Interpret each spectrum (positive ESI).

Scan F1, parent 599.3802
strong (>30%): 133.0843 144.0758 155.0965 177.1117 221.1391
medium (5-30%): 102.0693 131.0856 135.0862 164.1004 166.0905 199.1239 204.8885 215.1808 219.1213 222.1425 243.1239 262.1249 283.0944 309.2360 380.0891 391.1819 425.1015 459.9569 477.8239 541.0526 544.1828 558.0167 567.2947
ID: By mass alone: 144.0758 C5H10N3O2+, 131.0856 C10H11+. It comes off at 3.8 min.

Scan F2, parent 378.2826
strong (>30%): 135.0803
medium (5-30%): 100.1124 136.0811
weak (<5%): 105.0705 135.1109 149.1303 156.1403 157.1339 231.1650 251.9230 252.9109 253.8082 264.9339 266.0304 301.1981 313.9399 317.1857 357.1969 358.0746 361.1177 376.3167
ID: By mass alone: 100.1124 C6H14N+. Formula candidates: C19H40NO6+ (score 0.11, explains 34%); C23H40NOS+ (score 0.08, explains 42%). It comes off at 6.0 min.

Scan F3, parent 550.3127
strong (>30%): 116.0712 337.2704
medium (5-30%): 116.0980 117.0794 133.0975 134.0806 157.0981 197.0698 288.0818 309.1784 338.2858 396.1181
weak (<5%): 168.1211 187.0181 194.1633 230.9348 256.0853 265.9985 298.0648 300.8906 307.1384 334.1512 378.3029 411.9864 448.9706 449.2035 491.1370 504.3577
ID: By mass alone: 134.0806 C5H12NO3+, 116.0712 C5H10NO2+. It comes off at 6.0 min.

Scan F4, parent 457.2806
strong (>30%): 101.0598 [C5H9O2+] 111.0431 [C6H7O2+] 129.0539 [C6H9O3+] 211.1336 [C12H19O3+]
medium (5-30%): 141.0906 [C8H13O2+] 147.0784 175.0727 175.1107 [C12H15O+] 193.1200 212.1344 229.1421 [C12H21O4+] 230.1423 339.1808 [C18H27O6+]
weak (<5%): 101.0974 105.0695 109.0677 112.0452 119.0871 129.1343 147.1206 149.0976 165.1257 246.9871 311.2249 321.1665 329.2305 421.2594 439.2690
ID: Ion formula probably C24H41O8+. Estimated probability 0.82. It comes off at 6.3 min.

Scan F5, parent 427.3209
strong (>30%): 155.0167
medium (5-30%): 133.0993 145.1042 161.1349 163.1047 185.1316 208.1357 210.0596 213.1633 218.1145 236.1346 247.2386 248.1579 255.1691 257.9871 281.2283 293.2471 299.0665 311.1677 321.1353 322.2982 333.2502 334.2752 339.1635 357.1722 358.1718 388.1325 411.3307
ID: Ion formula probably C28H43O3+. Some main peaks are unassigned, so the spectrum may be mixed. It comes off at 6.7 min.

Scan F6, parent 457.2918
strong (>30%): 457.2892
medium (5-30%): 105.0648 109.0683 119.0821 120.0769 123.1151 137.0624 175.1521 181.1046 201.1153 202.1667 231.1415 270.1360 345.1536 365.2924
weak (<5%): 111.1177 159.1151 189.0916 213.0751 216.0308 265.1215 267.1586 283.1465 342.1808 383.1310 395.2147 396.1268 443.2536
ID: By mass alone: 111.1177 C8H15+, 105.0648 C3H9N2O2+. It comes off at 7.1 min.

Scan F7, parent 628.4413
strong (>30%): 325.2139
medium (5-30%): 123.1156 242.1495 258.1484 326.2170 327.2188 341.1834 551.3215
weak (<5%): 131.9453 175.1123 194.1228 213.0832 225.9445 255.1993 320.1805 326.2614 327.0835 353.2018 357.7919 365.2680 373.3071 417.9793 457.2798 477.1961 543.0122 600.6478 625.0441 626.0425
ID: Formula candidates: C34H62NO9+ (score 0.17, explains 62%). It comes off at 7.2 min.

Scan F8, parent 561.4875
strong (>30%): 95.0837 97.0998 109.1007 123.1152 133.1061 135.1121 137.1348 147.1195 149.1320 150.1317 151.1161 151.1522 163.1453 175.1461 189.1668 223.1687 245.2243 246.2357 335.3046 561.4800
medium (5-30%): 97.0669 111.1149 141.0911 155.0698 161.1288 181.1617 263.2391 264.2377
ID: By mass alone: 135.1121 C5H15N2O2+, 97.0998 C7H13+. It comes off at 7.4 min.

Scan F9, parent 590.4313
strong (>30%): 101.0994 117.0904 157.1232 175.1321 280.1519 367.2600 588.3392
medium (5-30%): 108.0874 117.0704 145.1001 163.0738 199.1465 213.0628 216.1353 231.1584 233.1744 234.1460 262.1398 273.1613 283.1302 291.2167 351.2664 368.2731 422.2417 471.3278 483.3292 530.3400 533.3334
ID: By mass alone: 157.1232 C9H17O2+, 117.0704 C9H9+. It comes off at 7.7 min.

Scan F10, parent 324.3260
strong (>30%): 242.2478 [C15H32NO+]
medium (5-30%): 243.2509 324.3257 [C21H42NO+ precursor]
weak (<5%): 102.0913 [C5H12NO+] 165.9784 166.9855 199.9681
ID: Ion formula C21H42NO+; adduct and structure open. This scan alone may not settle the call. Estimated probability 0.96. It comes off at 8.0 min.
Candidates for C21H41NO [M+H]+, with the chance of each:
N-cyclohexyl-2-propan-2-yldodecanamide, CCCCCCCCCCC(C(=O)NC1CCCCC1)C(C)C: 0.07
none of these: 0.93

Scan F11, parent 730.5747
strong (>30%): 184.0729 [C5H15NO4P+]
medium (5-30%): 589.5108 589.5542 [C39H73O3+] 590.5578 727.4770 728.4684
weak (<5%): 172.1211 185.0806 270.1834 281.1330 293.1059 306.2805 [C20H36NO+] 333.2281 363.1599 363.1983 372.2389 398.2315 445.1979 587.2057 588.5397 591.5295 604.4514 611.2563 618.3354 645.4460 657.5728 701.2402 716.4718
ID: Ion formula probably C41H81NO7P+. Estimated probability 0.82. It comes off at 8.1 min.

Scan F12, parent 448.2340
strong (>30%): 167.9927 [C7H6NS2+]
medium (5-30%): 168.9980 169.9903
weak (<5%): 95.0825 97.1028 121.1050 136.0207 139.1093 147.1242 152.1075 153.0148 153.0750 210.1227
ID: Likely formula C25H37NO2S2 ([M+H]+, ion C25H38NO2S2+). Estimated probability 0.75. It comes off at 8.2 min.
Candidates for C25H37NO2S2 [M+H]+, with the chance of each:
CCCCCCC(O)CC=CCCCCCCCC(=O)Sc1nc2ccccc2s1 (in silico): 0.19
none of these: 0.81

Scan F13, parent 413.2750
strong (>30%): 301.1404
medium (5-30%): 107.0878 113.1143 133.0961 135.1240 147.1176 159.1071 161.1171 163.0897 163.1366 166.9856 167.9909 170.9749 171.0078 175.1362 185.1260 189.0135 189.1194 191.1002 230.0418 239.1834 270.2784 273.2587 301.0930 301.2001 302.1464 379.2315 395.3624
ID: By mass alone: 147.1176 C11H15+, 133.0961 C5H13N2O2+. It comes off at 8.5 min.

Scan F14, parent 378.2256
strong (>30%): 320.1476 [C21H22NS+] 363.2005 378.2222 [C25H32NS+ precursor]
medium (5-30%): 249.1544 250.1543 264.1718 265.1841 321.1527 364.2059
weak (<5%): 105.0685 135.1140 221.1183 239.0918 262.1600 265.1553 283.1317 294.1289 [C19H20NS+] 298.1571 307.1334 320.0974 320.2621 322.1480 334.1626 [C22H24NS+] 335.1783 345.2473 346.2457 348.1760 [C23H26NS+] 365.2023
ID: Likely formula C25H31NS ([M+H]+, ion C25H32NS+). Estimated probability 0.81. It comes off at 8.7 min.

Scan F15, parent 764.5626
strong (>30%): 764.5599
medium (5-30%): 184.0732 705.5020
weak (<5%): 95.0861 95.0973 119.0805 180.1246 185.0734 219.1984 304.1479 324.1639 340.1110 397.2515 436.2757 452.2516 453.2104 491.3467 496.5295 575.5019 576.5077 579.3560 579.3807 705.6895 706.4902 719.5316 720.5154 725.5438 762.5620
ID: By mass alone: 119.0805 C4H11N2O2+, 95.0861 C7H11+. It comes off at 9.1 min.

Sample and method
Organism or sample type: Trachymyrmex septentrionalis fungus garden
MS platform: maXis
Preparation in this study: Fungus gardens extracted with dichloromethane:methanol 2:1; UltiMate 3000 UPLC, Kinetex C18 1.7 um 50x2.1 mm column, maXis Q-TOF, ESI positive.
Material: fungus garden
Latitude and longitude as deposited: 33.08 N, 81.77 W
Method: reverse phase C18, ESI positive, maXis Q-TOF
Extract: dichloromethane-methanol 2:1
Study: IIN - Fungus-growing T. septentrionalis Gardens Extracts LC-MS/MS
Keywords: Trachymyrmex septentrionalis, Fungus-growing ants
